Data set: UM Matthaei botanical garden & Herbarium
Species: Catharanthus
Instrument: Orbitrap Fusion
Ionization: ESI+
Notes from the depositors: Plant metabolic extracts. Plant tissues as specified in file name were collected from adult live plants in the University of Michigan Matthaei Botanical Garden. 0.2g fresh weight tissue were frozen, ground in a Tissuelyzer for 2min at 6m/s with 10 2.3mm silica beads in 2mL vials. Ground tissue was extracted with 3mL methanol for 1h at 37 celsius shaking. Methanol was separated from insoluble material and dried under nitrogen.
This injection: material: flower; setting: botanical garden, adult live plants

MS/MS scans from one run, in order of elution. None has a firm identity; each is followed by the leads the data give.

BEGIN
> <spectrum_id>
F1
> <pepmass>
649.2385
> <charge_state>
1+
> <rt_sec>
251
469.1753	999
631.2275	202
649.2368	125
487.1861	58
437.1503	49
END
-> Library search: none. Formula candidates: C34H37N2O11+ (score 0.67, explains 95%). Top candidate: [M+H]+ of C34H36N2O11. If C34H37N2O11+: peaks explained: 631.2275 C34H35N2O10+, 487.1861 C28H27N2O6+, 469.1753 C28H25N2O5+, 437.1503 C27H21N2O4+. Neutral losses: H2O to 631.2275, C6H12O6 to 469.1753.

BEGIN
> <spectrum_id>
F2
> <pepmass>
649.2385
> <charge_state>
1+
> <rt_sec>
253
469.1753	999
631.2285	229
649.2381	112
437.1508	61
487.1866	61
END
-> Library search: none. Formula candidates: C32H39F2N2O8S+ (score 0.57, explains 100%); C34H37N2O11+ (score 0.43, explains 92%). Top candidate: [M+H]+ of C32H38F2N2O8S. Neutral losses: H2O to 631.2285, C6H12O6 to 469.1753.

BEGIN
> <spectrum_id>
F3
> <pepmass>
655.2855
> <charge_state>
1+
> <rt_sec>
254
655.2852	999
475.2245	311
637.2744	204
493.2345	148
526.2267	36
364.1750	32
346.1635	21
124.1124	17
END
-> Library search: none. Formula candidates: C34H43N2O11+ (score 0.70, explains 84%). Top candidate: [M+H]+ of C34H42N2O11. If C34H43N2O11+: assigned ions: 637.2744 C34H41N2O10+, 493.2345 C28H33N2O6+, 475.2245 C28H31N2O5+, 364.1750 C19H26NO6+, 124.1124 C8H14N+. Neutral losses: H2O to 637.2744, C6H10O5 to 493.2345.

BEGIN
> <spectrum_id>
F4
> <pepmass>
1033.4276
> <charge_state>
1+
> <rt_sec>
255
517.2176	999
500.1910	834 <C26H30NO9+>
338.1386	131 <C20H20NO4+>
326.1384	97 <C19H20NO4+>
355.1646	73 <C20H23N2O4+>
320.1272	67
144.0806	54 <C10H10N+>
337.1544	46 <C20H21N2O3+>
308.1274	46
END
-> [2M+H]+ of C26H32N2O9; probably Strictosidinic acid, C=CC1C(OC2OC(CO)C(O)C(O)C2O)OC=C(C(=O)O)C1CC1NCCc2c1[nH]c1ccccc21 or a near isomer. This ion alone may not settle the call.

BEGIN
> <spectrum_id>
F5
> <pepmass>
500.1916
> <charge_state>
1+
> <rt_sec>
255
500.1910	999 <C26H30NO9+ precursor>
338.1380	504 <C20H20NO4+ (C6H10O5 lost)>
320.1277	454 <C20H18NO3+ (C6H12O6 lost)>
251.0938	271 <C16H13NO2+•>
268.0963	251 <C16H14NO3+>
269.1044	234 <C16H15NO3+•>
250.0859	151 <C16H12NO2+>
170.0961	136 <C12H12N+>
302.1171	125 <C20H16NO2+ (C6H14O7 lost)>
276.1377	102 <C19H18NO+>
END
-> Best ion formula, uncertain: C26H30NO9+.

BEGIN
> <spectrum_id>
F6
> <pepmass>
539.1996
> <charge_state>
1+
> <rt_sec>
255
539.1994	999 <C26H32N2NaO9+ precursor>
521.1880	596
263.1151	532 <C15H16N2NaO+>
495.2092	524 <C25H32N2NaO7+ (CO2 lost)>
255.0834	325
193.0732	168 <C11H10N2Na+>
289.0943	150 <C16H14N2NaO2+>
333.1570	145 <C19H22N2NaO2+>
359.1351	113 <C16H23O9+ (C10H9N2Na lost)>
315.1466	104 <C19H20N2NaO+>
END
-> Composition C26H32N2NaO9+; not identified further. This ion alone may not settle the call.

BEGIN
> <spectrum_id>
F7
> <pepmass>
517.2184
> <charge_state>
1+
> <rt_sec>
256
500.1912	999 <C26H30NO9+ (NH3 lost)>
338.1382	310 <C20H20NO4+ (C6H13NO5 lost)>
517.2180	286 <C26H33N2O9+ precursor>
326.1382	219 <C19H20NO4+ (C7H13NO5 lost)>
320.1291	204 <C20H18NO3+ (C6H15NO6 lost)>
144.0806	175 <C10H10N+>
308.1283	115 <C19H18NO3+>
355.1635	110 <C17H25NO7+•>
268.0963	98 <C16H14NO3+>
337.1545	83 <C20H21N2O3+ (C6H12O6 lost)>
END
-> [M+H]+ of C26H32N2O9; probably Strictosidinic acid, C=CC1C(OC2OC(CO)C(O)C(O)C2O)OC=C(C(=O)O)C1CC1NCCc2c1[nH]c1ccccc21 or a near isomer. Class: Prenol lipids.
Structure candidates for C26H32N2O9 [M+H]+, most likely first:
Strictosidinic acid, C=CC1C(OC2OC(CO)C(O)C(O)C2O)OC=C(C(=O)O)C1CC1NCCc2c1[nH]c1ccccc21: 0.85
something else: 0.15

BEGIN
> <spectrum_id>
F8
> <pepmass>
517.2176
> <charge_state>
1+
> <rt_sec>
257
500.1906	999 <C26H30NO9+ (NH3 lost)>
338.1374	329
517.2162	285 <C26H33N2O9+ precursor>
326.1394	243 <C19H20NO4+ (C7H13NO5 lost)>
320.1278	197 <C20H18NO3+ (C6H15NO6 lost)>
144.0812	186 <C10H10N+>
308.1265	140 <C16H20O6+•>
355.1652	87 <C20H23N2O4+ (C6H10O5 lost)>
268.0962	84 <C16H14NO3+>
269.1036	79
END
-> [M+H]+ of C26H32N2O9; probably Strictosidinic acid, C=CC1C(OC2OC(CO)C(O)C(O)C2O)OC=C(C(=O)O)C1CC1NCCc2c1[nH]c1ccccc21 or a near isomer.
Structure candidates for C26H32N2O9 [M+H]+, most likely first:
Strictosidinic acid, C=CC1C(OC2OC(CO)C(O)C(O)C2O)OC=C(C(=O)O)C1CC1NCCc2c1[nH]c1ccccc21: 0.86
something else: 0.14

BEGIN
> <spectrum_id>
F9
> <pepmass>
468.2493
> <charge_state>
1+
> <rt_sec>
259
468.2490	999 <C26H34N3O5+ precursor>
292.2015	691 <C16H26N3O2+ (C10H8O3 lost)>
177.0546	523 <C10H9O3+>
234.1116	389
451.2221	233 <C26H31N2O5+ (NH3 lost)>
322.2124	213 <C17H28N3O3+ (C9H6O2 lost)>
204.1020	175 <C12H14NO2+>
147.0441	159 <C9H7O2+>
274.1913	79 <C16H24N3O+ (C10H10O4 lost)>
145.0291	62 <C9H5O2+>
END
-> [M+H]+ of C26H33N3O5; a weak lead is COc1cc(C=CC(=O)NCCCCNCCCNC(=O)C=Cc2ccc(O)cc2)ccc1O or something close to it.
Structure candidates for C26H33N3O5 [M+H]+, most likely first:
COc1cc(C=CC(=O)NCCCCNCCCNC(=O)C=Cc2ccc(O)cc2)ccc1O: 0.04
COc1cc(C=CC(=O)NCCCN(CCCCN)C(=O)C=Cc2ccc(O)cc2)ccc1O: 0.04
COc1cc(C=CC(=O)NCCCNCCCCNC(=O)C=Cc2ccc(O)cc2)ccc1O: 0.03
COc1cc(C=CC(=O)N(CCCCN)CCCNC(=O)C=Cc2ccc(O)cc2)ccc1O: 0.03
something else: 0.86

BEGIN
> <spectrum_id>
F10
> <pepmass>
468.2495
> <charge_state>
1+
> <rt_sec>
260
468.2491	999 <C26H34N3O5+ precursor>
234.1120	599 <C13H16NO3+>
292.2016	522 <C16H26N3O2+ (C10H8O3 lost)>
177.0543	385 <C10H9O3+>
451.2231	294 <C26H31N2O5+ (NH3 lost)>
322.2119	149 <C17H28N3O3+ (C9H6O2 lost)>
306.0584	140
218.1172	132 <C13H16NO2+>
147.0439	117 <C9H7O2+>
305.0540	101
END
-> [M+H]+ of C26H33N3O5; a weak lead is COc1cc(C=CC(=O)NCCCCNCCCNC(=O)C=Cc2ccc(O)cc2)ccc1O or something close to it.
Structure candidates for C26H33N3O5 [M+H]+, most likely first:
COc1cc(C=CC(=O)NCCCCNCCCNC(=O)C=Cc2ccc(O)cc2)ccc1O: 0.04
COc1cc(C=CC(=O)NCCCN(CCCCN)C(=O)C=Cc2ccc(O)cc2)ccc1O: 0.04
COc1cc(C=CC(=O)NCCCNCCCCNC(=O)C=Cc2ccc(O)cc2)ccc1O: 0.03
COc1cc(C=CC(=O)N(CCCCN)CCCNC(=O)C=Cc2ccc(O)cc2)ccc1O: 0.03
something else: 0.86

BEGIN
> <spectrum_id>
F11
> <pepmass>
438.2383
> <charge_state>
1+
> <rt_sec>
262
438.2379	999 <C25H32N3O4+ precursor>
204.1017	705 <C12H14NO2+ from *CCCNC(=O)C=Cc1ccc(O)cc1>
292.2016	409 <C16H26N3O2+ (C9H6O2 lost)>
421.2112	316
147.0440	271 <C9H7O2+ coumaroyl acylium>
275.1758	89 <C16H23N2O2+ (C9H9NO2 lost)>
218.1175	69 <C13H16NO2+ from *CCCCNC(=O)C=Cc1ccc(O)cc1>
274.1905	34
END
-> Likely Dicoumaroyl Spermidine, O=C(C=Cc1ccc(O)cc1)NCCCCNCCCNC(=O)C=Cc1ccc(O)cc1 (C25H31N3O4, [M+H]+).
Structure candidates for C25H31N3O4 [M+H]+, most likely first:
Dicoumaroyl Spermidine, O=C(C=Cc1ccc(O)cc1)NCCCCNCCCNC(=O)C=Cc1ccc(O)cc1: 0.75
O=C1CC(c2ccc(O)cc2)NCCCN(C(=O)C=Cc2ccc(O)cc2)CCCCN1: 0.07
something else: 0.18

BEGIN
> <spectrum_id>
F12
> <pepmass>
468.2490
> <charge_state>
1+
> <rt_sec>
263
468.2486	999 <C26H34N3O5+ precursor>
234.1121	684 <C13H16NO3+>
177.0544	416 <C10H9O3+>
292.2014	410 <C16H26N3O2+ (C10H8O3 lost)>
451.2220	322 <C26H31N2O5+ (NH3 lost)>
322.2120	133 <C17H28N3O3+ (C9H6O2 lost)>
147.0439	125 <C9H7O2+>
218.1172	103 <C13H16NO2+>
204.1019	62 <C12H14NO2+>
305.1853	42 <C17H25N2O3+ (C9H9NO2 lost)>
END
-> [M+H]+ of C26H33N3O5; a weak lead is COc1cc(C=CC(=O)NCCCCNCCCNC(=O)C=Cc2ccc(O)cc2)ccc1O or something close to it.
Structure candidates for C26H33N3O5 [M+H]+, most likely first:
COc1cc(C=CC(=O)NCCCCNCCCNC(=O)C=Cc2ccc(O)cc2)ccc1O: 0.04
COc1cc(C=CC(=O)NCCCN(CCCCN)C(=O)C=Cc2ccc(O)cc2)ccc1O: 0.04
COc1cc(C=CC(=O)NCCCNCCCCNC(=O)C=Cc2ccc(O)cc2)ccc1O: 0.03
COc1cc(C=CC(=O)N(CCCCN)CCCNC(=O)C=Cc2ccc(O)cc2)ccc1O: 0.03
something else: 0.86

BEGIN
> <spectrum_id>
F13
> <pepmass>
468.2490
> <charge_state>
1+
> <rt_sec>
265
468.2490	999 <C26H34N3O5+ precursor>
234.1122	550 <C13H16NO3+>
292.2017	369 <C16H26N3O2+ (C10H8O3 lost)>
177.0545	341 <C10H9O3+>
451.2226	270 <C26H31N2O5+ (NH3 lost)>
322.2118	111
218.1180	88 <C13H16NO2+>
147.0443	85 <C9H7O2+>
274.1913	41 <C16H24N3O+ (C10H10O4 lost)>
204.1018	30 <C12H14NO2+>
END
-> [M+H]+ of C26H33N3O5; a weak lead is COc1cc(C=CC(=O)NCCCCNCCCNC(=O)C=Cc2ccc(O)cc2)ccc1O or something close to it.
Structure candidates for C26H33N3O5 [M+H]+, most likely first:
COc1cc(C=CC(=O)NCCCCNCCCNC(=O)C=Cc2ccc(O)cc2)ccc1O: 0.04
COc1cc(C=CC(=O)NCCCN(CCCCN)C(=O)C=Cc2ccc(O)cc2)ccc1O: 0.04
COc1cc(C=CC(=O)NCCCNCCCCNC(=O)C=Cc2ccc(O)cc2)ccc1O: 0.03
COc1cc(C=CC(=O)N(CCCCN)CCCNC(=O)C=Cc2ccc(O)cc2)ccc1O: 0.03
something else: 0.86

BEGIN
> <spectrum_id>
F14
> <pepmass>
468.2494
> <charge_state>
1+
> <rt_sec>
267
468.2492	999 <C26H34N3O5+ precursor>
234.1123	763 <C13H16NO3+>
177.0543	482 <C10H9O3+>
451.2228	333 <C26H31N2O5+ (NH3 lost)>
292.2009	165
322.2124	148 <C17H28N3O3+ (C9H6O2 lost)>
218.1178	107 <C13H16NO2+>
147.0440	87 <C9H7O2+>
274.1918	52 <C16H24N3O+ (C10H10O4 lost)>
305.1871	52 <C17H25N2O3+ (C9H9NO2 lost)>
END
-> [M+H]+ of C26H33N3O5; a weak lead is COc1cc(C=CC(=O)NCCCCNCCCNC(=O)C=Cc2ccc(O)cc2)ccc1O or something close to it.
Structure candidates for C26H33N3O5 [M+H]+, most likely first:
COc1cc(C=CC(=O)NCCCCNCCCNC(=O)C=Cc2ccc(O)cc2)ccc1O: 0.04
COc1cc(C=CC(=O)NCCCN(CCCCN)C(=O)C=Cc2ccc(O)cc2)ccc1O: 0.04
COc1cc(C=CC(=O)NCCCNCCCCNC(=O)C=Cc2ccc(O)cc2)ccc1O: 0.03
COc1cc(C=CC(=O)N(CCCCN)CCCNC(=O)C=Cc2ccc(O)cc2)ccc1O: 0.03
something else: 0.86

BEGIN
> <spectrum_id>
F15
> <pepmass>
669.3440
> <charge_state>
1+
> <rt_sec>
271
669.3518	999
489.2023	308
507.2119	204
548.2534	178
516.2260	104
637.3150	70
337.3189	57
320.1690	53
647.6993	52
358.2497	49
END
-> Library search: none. Formula: undetermined.

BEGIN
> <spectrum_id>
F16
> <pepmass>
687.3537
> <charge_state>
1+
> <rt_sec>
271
267.1489	999 <C17H19N2O+>
421.2123	485 <C25H29N2O4+>
687.3537	395 <C42H47N4O5+ precursor>
404.1849	189
389.1870	98 <C24H25N2O3+>
120.0808	95 <C8H10N+>
238.1087	78
669.3469	70
361.1903	70 <C23H25N2O2+>
END
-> C42H47N4O5+; most likely C42H46N4O5 as [M+H]+. No structure assigned.

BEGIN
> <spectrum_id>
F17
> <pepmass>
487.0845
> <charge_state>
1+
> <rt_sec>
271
487.0841	999 <C21H20NaO12+ precursor>
185.0419	287 <C6H10NaO5+>
325.0315	161 <C15H10NaO7+ (C6H10O5 lost)>
324.0232	70
END
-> [M+Na]+ of C21H20O12; a weak lead is Hyperoside, O=c1c(OC2OC(CO)C(O)C(O)C2O)c(-c2ccc(O)c(O)c2)oc2cc(O)cc(O)c12 or something close to it. Class: Flavonoids.
Structure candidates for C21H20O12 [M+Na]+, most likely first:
Hyperoside, O=c1c(OC2OC(CO)C(O)C(O)C2O)c(-c2ccc(O)c(O)c2)oc2cc(O)cc(O)c12: 0.65
Isoquercitroside, O=c1c(OC2OC(C(O)CO)C(O)C2O)c(-c2ccc(O)c(O)c2)oc2cc(O)cc(O)c12: 0.08
something else: 0.27

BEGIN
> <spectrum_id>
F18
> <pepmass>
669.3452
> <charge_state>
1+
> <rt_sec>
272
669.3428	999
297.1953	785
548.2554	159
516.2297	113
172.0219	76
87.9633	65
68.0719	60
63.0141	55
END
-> Best ion formula, uncertain: C42H45N4O4+. A better scan would help confirm this.

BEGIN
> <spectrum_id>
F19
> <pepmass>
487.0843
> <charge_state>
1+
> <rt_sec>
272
487.0843	999 <C21H20NaO12+ precursor>
325.0315	236 <C15H10NaO7+ (C6H10O5 lost)>
185.0418	163 <C6H10NaO5+>
324.0237	65 <C15H9NaO7+•>
END
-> [M+Na]+ of C21H20O12; a weak lead is Hyperoside, O=c1c(OC2OC(CO)C(O)C(O)C2O)c(-c2ccc(O)c(O)c2)oc2cc(O)cc(O)c12 or something close to it. Class: Flavonoids.
Structure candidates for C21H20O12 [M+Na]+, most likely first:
Hyperoside, O=c1c(OC2OC(CO)C(O)C(O)C2O)c(-c2ccc(O)c(O)c2)oc2cc(O)cc(O)c12: 0.65
Isoquercitroside, O=c1c(OC2OC(C(O)CO)C(O)C2O)c(-c2ccc(O)c(O)c2)oc2cc(O)cc(O)c12: 0.08
something else: 0.27

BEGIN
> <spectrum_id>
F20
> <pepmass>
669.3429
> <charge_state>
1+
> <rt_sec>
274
669.3425	999 <C42H45N4O4+ precursor>
548.2535	257 <C34H34N3O4+ (C8H11N lost)>
516.2276	201 <C33H30N3O3+ (C9H15NO lost)>
475.1853	115
637.3138	106
347.1749	43 <C22H23N2O2+>
507.2170	36 <C34H27N4O+ (C8H18O3 lost)>
484.2017	25 <C32H26N3O2+ (C10H19NO2 lost)>
548.3309	24 <C41H42N+ (CH3N3O4 lost)>
120.0804	21 <C8H10N+>
END
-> C42H45N4O4+; most likely C42H44N4O4 as [M+H]+. No structure assigned.
Structure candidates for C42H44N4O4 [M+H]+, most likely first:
CCC12C=CCN3CCC4(C(=C(C(=O)OC)C1)Nc1ccc(C5CC67c8ccccc8NC68C=CC6(C=CCN5C67)CC8C(=O)OC)cc14)C32 (in silico): 0.16
something else: 0.84

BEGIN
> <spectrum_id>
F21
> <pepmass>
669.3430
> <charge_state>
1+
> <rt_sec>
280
669.3425	999 <C42H45N4O4+ precursor>
548.2531	189
516.2276	128 <C33H30N3O3+ (C9H15NO lost)>
637.3169	78 <C41H41N4O3+ (CH4O lost)>
120.0804	28 <C8H10N+>
548.1746	24
262.1464	23 <C18H18N2+•>
462.2167	18 <C30H28N3O2+>
484.2010	15 <C32H26N3O2+ (C10H19NO2 lost)>
632.3104	15
END
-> C42H45N4O4+; most likely C42H44N4O4 as [M+H]+. No structure assigned.
Structure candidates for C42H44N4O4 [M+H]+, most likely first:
CCC12C=CCN3CCC4(C(=C(C(=O)OC)C1)Nc1ccc(C5CC67c8ccccc8NC68C=CC6(C=CCN5C67)CC8C(=O)OC)cc14)C32 (in silico): 0.16
something else: 0.84

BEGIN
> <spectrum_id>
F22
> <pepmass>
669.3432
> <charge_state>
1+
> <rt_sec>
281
669.3430	999 <C42H45N4O4+ precursor>
548.2535	142 <C34H34N3O4+ (C8H11N lost)>
637.3179	104 <C41H41N4O3+ (CH4O lost)>
516.2271	95 <C33H30N3O3+ (C9H15NO lost)>
384.1340	39 <C23H18N3O3+>
383.1311	32 <C28H17NO+•>
382.1282	30
120.0808	26 <C8H10N+>
507.2051	23
177.0543	20 <C10H9O3+>
END
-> Best ion formula, uncertain: C42H45N4O4+. A better scan would help confirm this.
Structure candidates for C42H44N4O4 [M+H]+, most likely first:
CCC12C=CCN3CCC4(C(=C(C(=O)OC)C1)Nc1ccc(C5CC67c8ccccc8NC68C=CC6(C=CCN5C67)CC8C(=O)OC)cc14)C32 (in silico): 0.10
something else: 0.90

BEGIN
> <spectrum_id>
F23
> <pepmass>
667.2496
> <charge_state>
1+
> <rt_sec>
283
382.1277	999 <C21H20NO6+>
144.0806	428 <C10H10N+>
667.2484	318 <C34H39N2O12+ precursor>
505.1966	306 <C28H29N2O7+ (C6H10O5 lost)>
322.1068	184 <C19H16NO4+>
364.1171	179
304.0959	124
239.0545	106 <C11H11O6+>
487.1847	67
544.1808	66 <C27H30NO11+ (C7H9NO lost)>
END
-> Best ion formula, uncertain: C34H39N2O12+.

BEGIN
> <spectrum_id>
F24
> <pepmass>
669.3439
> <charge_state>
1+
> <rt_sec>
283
669.3427	999 <C42H45N4O4+ precursor>
548.2540	161 <C34H34N3O4+ (C8H11N lost)>
637.3154	105
516.2277	103 <C33H30N3O3+ (C9H15NO lost)>
383.1316	27 <C28H17NO+•>
384.1336	27 <C23H18N3O3+>
120.0809	25 <C8H10N+>
462.2182	19 <C30H28N3O2+>
144.0804	16 <C10H10N+>
347.1746	16
END
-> Best ion formula, uncertain: C42H45N4O4+. A better scan would help confirm this.
Structure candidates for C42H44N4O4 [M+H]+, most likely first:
CCC12C=CCN3CCC4(C(=C(C(=O)OC)C1)Nc1ccc(C5CC67c8ccccc8NC68C=CC6(C=CCN5C67)CC8C(=O)OC)cc14)C32 (in silico): 0.10
something else: 0.90

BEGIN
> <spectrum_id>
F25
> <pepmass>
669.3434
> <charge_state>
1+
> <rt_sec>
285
669.3426	999 <C42H45N4O4+ precursor>
548.2552	263 <C34H34N3O4+ (C8H11N lost)>
516.2278	176 <C33H30N3O3+ (C9H15NO lost)>
637.3146	142
347.1750	36 <C22H23N2O2+>
337.3156	32
484.2070	20
349.1921	18 <C22H25N2O2+>
107.0180	15
179.0496	15 <C13H7O+>
END
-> C42H45N4O4+; most likely C42H44N4O4 as [M+H]+. No structure assigned.
Structure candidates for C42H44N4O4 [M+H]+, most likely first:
CCC12C=CCN3CCC4(C(=C(C(=O)OC)C1)Nc1ccc(C5CC67c8ccccc8NC68C=CC6(C=CCN5C67)CC8C(=O)OC)cc14)C32 (in silico): 0.16
something else: 0.84

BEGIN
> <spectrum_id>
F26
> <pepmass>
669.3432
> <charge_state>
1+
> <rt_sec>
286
669.3425	999 <C42H45N4O4+ precursor>
548.2537	264 <C34H34N3O4+ (C8H11N lost)>
516.2277	198 <C33H30N3O3+ (C9H15NO lost)>
637.3184	105 <C41H41N4O3+ (CH4O lost)>
347.1756	68 <C22H23N2O2+>
262.1457	20
206.1180	17 <C12H16NO2+>
130.0650	15 <C9H8N+>
315.1482	14
484.2018	14 <C32H26N3O2+ (C10H19NO2 lost)>
END
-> C42H45N4O4+; most likely C42H44N4O4 as [M+H]+. No structure assigned.
Structure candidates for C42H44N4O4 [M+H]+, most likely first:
CCC12C=CCN3CCC4(C(=C(C(=O)OC)C1)Nc1ccc(C5CC67c8ccccc8NC68C=CC6(C=CCN5C67)CC8C(=O)OC)cc14)C32 (in silico): 0.16
something else: 0.84

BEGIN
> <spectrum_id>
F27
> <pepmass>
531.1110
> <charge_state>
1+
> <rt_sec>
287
531.1100	999 <C23H24NaO13+ precursor>
369.0580	249 <C17H14NaO8+ (C6H10O5 lost)>
185.0420	213 <C6H10NaO5+>
368.0486	108
514.2055	89
207.0650	25 <C11H11O4+>
352.1558	20
80.0905	14
51.0477	12
END
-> [M+Na]+ of C23H24O13; probably Syringetin-3-O-glucoside, COc1cc(-c2oc3cc(O)cc(O)c3c(=O)c2OC2OC(CO)C(O)C(O)C2O)cc(OC)c1O or a near isomer. Class: Flavonoids.
Structure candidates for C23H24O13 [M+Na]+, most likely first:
Syringetin-3-O-glucoside, COc1cc(-c2oc3cc(O)cc(O)c3c(=O)c2OC2OC(CO)C(O)C(O)C2O)cc(OC)c1O: 0.07
eupatolitin 3-glucoside, COc1cc2oc(-c3ccc(O)c(O)c3)c(OC3OC(CO)C(O)C(O)C3O)c(=O)c2c(O)c1OC: 0.04
something else: 0.89

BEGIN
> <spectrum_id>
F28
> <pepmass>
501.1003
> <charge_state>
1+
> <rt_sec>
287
501.1000	999 <C22H22NaO12+ precursor>
185.0419	254 <C6H10NaO5+>
339.0477	155 <C16H12NaO7+ (C6H10O5 lost)>
338.0397	77 <C16H11NaO7+•>
END
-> [M+Na]+ of C22H22O12; a weak lead is Isorhamnetin-3-O-glucoside, COc1cc(-c2oc3cc(O)cc(O)c3c(=O)c2OC2OC(CO)C(O)C(O)C2O)ccc1O or something close to it. Class: Flavonoids.
Structure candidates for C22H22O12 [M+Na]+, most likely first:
Isorhamnetin-3-O-glucoside, COc1cc(-c2oc3cc(O)cc(O)c3c(=O)c2OC2OC(CO)C(O)C(O)C2O)ccc1O: 0.65
Rhamnetin 3-galactoside, COc1cc(O)c2c(=O)c(OC3OC(CO)C(O)C(O)C3O)c(-c3ccc(O)c(O)c3)oc2c1: 0.20
something else: 0.15

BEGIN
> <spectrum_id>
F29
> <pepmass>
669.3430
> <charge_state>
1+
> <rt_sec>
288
669.3423	999 <C42H45N4O4+ precursor>
548.2539	246 <C34H34N3O4+ (C8H11N lost)>
516.2274	193 <C33H30N3O3+ (C9H15NO lost)>
637.3167	123 <C41H41N4O3+ (CH4O lost)>
347.1757	52 <C22H23N2O2+>
484.2006	23
262.1463	20
462.2179	19 <C30H28N3O2+>
206.1173	18 <C12H16NO2+>
120.0808	17 <C8H10N+>
END
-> C42H45N4O4+; most likely C42H44N4O4 as [M+H]+. No structure assigned.
Structure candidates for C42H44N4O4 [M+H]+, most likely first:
CCC12C=CCN3CCC4(C(=C(C(=O)OC)C1)Nc1ccc(C5CC67c8ccccc8NC68C=CC6(C=CCN5C67)CC8C(=O)OC)cc14)C32 (in silico): 0.16
something else: 0.84

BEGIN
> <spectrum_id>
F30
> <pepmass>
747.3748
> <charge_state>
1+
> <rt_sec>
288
747.3737	999 <C44H51N4O7+ precursor>
715.3479	799 <C43H47N4O6+ (CH4O lost)>
469.2312	195
432.3899	80
462.2062	74 <C31H28NO3+>
177.8216	71
170.9577	66
161.9479	62
128.9296	58
END
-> Best ion formula, uncertain: C44H51N4O7+.
Structure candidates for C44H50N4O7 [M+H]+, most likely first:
COC(=O)C1=C2Nc3ccc(O)cc3C23CCN2CC4(CC5CC67CC(=O)CC6CCN6CCC8(c9cccc(OC)c9N(C4)C58O)C67)C4OCCC4(C1)C23 (in silico): 0.06
Biscarpamontamine B, COC(=O)C1=C2Nc3ccccc3C23CCN2C(O)C4(CC5CC67CC(=O)CC6CCN6CCC8(c9cccc(OC)c9N(C4)C58O)C67)C4OCCC4(C1)C23: 0.04
something else: 0.90

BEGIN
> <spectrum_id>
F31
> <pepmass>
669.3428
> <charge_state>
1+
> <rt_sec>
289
669.3424	999 <C42H45N4O4+ precursor>
548.2540	266 <C34H34N3O4+ (C8H11N lost)>
516.2280	189 <C33H30N3O3+ (C9H15NO lost)>
637.3154	118
347.1754	55 <C22H23N2O2+>
262.1472	21
120.0809	19 <C8H10N+>
484.1998	18
534.2393	16 <C33H32N3O4+ (C9H13N lost)>
206.1173	15 <C12H16NO2+>
END
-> C42H45N4O4+; most likely C42H44N4O4 as [M+H]+. No structure assigned.
Structure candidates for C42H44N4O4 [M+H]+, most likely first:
CCC12C=CCN3CCC4(C(=C(C(=O)OC)C1)Nc1ccc(C5CC67c8ccccc8NC68C=CC6(C=CCN5C67)CC8C(=O)OC)cc14)C32 (in silico): 0.16
something else: 0.84

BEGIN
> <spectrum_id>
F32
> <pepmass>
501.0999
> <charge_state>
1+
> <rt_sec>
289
501.0998	999 <C22H22NaO12+ precursor>
339.0474	255 <C16H12NaO7+ (C6H10O5 lost)>
185.0420	140 <C6H10NaO5+>
338.0391	96 <C16H11NaO7+•>
420.1862	29
END
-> [M+Na]+ of C22H22O12; a weak lead is Isorhamnetin-3-O-glucoside, COc1cc(-c2oc3cc(O)cc(O)c3c(=O)c2OC2OC(CO)C(O)C(O)C2O)ccc1O or something close to it. Class: Flavonoids.
Structure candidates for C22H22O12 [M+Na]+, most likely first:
Isorhamnetin-3-O-glucoside, COc1cc(-c2oc3cc(O)cc(O)c3c(=O)c2OC2OC(CO)C(O)C(O)C2O)ccc1O: 0.64
Rhamnetin 3-galactoside, COc1cc(O)c2c(=O)c(OC3OC(CO)C(O)C(O)C3O)c(-c3ccc(O)c(O)c3)oc2c1: 0.20
something else: 0.16

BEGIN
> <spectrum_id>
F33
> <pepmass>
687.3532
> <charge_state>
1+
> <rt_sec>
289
564.2850	999 <C35H38N3O4+ (C7H9NO lost)>
687.3528	906 <C42H47N4O5+ precursor>
349.1905	783 <C22H25N2O2+>
228.1013	175 <C14H14NO2+>
547.2580	165 <C35H35N2O4+ (C7H12N2O lost)>
504.2628	92
120.0807	62 <C8H10N+>
487.2374	44 <C33H31N2O2+>
END
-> [M+H]+ of C42H46N4O5; a weak lead is CCC12CC(C(=O)OC)=C3Nc4ccccc4C34CCN(C(c3ccc5c(c3)C36CCN7CC=CC8(CCC3(N5)C(C(=O)OC)C8)C76)C3OC31)C42 or something close to it.

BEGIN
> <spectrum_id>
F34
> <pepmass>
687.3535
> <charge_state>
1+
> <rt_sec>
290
564.2845	999 <C35H38N3O4+ (C7H9NO lost)>
687.3527	948 <C42H47N4O5+ precursor>
349.1905	628 <C22H25N2O2+>
228.1018	210 <C14H14NO2+>
547.2591	155 <C35H35N2O4+ (C7H12N2O lost)>
504.2633	148 <C30H36N2O5+•>
327.2526	84 <C19H35O4+>
302.1020	79 <C16H16NO5+>
100.8786	75
85.8692	68
END
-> [M+H]+ of C42H46N4O5; a weak lead is CCC12CC(C(=O)OC)=C3Nc4ccccc4C34CCN(C(c3ccc5c(c3)C36CCN7CC=CC8(CCC3(N5)C(C(=O)OC)C8)C76)C3OC31)C42 or something close to it.
